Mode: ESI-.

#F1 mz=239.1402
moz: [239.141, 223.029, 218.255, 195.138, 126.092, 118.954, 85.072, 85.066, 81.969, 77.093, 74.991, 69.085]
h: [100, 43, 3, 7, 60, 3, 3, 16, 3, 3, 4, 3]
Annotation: Best ion formula, uncertain: C12H19N2O3-. Confidence 0.62. Eluted at 0.1 min. Collision energy 40.

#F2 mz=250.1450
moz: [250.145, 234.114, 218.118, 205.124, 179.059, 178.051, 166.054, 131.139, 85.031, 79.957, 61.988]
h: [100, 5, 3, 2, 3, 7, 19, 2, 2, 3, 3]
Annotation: Best ion formula, uncertain: C14H20NO3-. Confidence 0.83. Eluted at 0.1 min. Collision energy 40.

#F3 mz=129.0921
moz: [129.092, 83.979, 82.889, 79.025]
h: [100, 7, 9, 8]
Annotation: The ion is C7H13O2-. Eluted at 0.0 min. Collision energy 40.

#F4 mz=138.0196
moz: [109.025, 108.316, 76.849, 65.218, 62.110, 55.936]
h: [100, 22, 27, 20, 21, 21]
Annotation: The ion is C6H4NO3-. A better scan would help confirm this. Some main peaks are unassigned, so the spectrum may be mixed. Eluted at 0.1 min. Collision energy 40.

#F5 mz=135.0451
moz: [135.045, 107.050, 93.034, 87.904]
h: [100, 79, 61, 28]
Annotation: Likely formula C8H8O2 ([M-H]-, ion C8H7O2-). Confidence 0.86. Eluted at 0.1 min. Collision energy 40.
Candidates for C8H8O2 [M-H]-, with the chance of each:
  2'-Hydroxyacetophenone, CC(=O)c1ccccc1O (0.30)
  Phenylacetic acid, O=C(O)Cc1ccccc1 (0.11)
  something else (0.59)

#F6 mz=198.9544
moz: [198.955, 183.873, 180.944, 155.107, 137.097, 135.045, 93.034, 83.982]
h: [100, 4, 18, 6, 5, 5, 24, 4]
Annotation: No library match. No formula scored well. Mass differences fit H2O to 180.944. The spectrum may be mixed. Eluted at 0.1 min. Collision energy 40.

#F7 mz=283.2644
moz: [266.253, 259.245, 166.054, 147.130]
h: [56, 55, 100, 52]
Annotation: The ion is C18H35O2-. Some main peaks are unassigned, so the spectrum may be mixed. Eluted at 0.1 min. Collision energy 40.

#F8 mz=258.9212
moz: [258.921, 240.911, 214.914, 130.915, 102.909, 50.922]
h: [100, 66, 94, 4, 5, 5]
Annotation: Likely inorganic or metal-containing ion. Confidence 0.65. Eluted at 0.1 min. Collision energy 40.

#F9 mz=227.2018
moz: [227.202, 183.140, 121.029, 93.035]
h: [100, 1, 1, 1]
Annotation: Likely formula C14H28O2 ([M-H]-, ion C14H27O2-). Eluted at 0.0 min. Collision energy 40.

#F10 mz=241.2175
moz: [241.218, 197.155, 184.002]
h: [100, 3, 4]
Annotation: Best ion formula, uncertain: C15H29O2-. Eluted at 0.0 min. Collision energy 40.

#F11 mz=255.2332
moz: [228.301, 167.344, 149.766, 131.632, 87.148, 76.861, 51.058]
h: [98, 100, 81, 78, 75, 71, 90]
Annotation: Best ion formula, uncertain: C16H31O2-. A better scan would help confirm this. Some main peaks are unassigned, so the spectrum may be mixed. Eluted at 0.0 min. Collision energy 40.

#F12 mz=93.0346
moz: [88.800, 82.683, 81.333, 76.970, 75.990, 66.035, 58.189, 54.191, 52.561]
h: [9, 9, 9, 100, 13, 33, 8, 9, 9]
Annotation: Best ion formula, uncertain: C6H5O-. Some main peaks are unassigned, so the spectrum may be mixed. Eluted at 0.1 min. Collision energy 40.

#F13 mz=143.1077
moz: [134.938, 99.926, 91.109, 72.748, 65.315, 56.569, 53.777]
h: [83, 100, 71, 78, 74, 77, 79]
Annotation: Best ion formula, uncertain: C8H15O2-. Some main peaks are unassigned, so the spectrum may be mixed. Eluted at 0.0 min. Collision energy 40.

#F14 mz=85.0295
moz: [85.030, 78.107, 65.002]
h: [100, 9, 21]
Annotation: Best ion formula, uncertain: C4H5O2-. May be an in-source fragment. Eluted at 0.0 min. Collision energy 40.

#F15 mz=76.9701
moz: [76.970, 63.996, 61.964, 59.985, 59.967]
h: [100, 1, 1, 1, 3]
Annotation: The ion is CHO2S-. May be an in-source fragment. Confidence 0.98. Eluted at 0.0 min. Collision energy 40.

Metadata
MS platform: Thermo Q Exactive HF-X Orbitrap
Run type: pooled QC
Method: negative ion data-dependent MS/MS
Run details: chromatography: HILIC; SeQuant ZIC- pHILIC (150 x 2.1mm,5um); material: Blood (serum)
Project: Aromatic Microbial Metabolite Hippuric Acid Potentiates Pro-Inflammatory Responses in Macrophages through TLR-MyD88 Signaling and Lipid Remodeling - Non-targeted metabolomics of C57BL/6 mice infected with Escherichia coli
